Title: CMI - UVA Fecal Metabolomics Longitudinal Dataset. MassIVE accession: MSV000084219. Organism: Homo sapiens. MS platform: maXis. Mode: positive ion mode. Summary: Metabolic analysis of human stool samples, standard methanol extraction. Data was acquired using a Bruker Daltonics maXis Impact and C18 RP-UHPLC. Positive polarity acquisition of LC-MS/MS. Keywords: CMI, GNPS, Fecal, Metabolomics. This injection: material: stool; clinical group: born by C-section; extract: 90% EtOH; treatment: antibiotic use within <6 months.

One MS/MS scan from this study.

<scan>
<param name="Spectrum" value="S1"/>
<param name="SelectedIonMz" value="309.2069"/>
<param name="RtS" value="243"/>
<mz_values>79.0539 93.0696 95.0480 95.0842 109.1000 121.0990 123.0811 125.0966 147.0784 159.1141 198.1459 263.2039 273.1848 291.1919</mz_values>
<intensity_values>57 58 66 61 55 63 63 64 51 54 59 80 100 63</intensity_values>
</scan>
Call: Ion formula C18H29O4+; adduct and structure open. This scan alone may not settle the call.
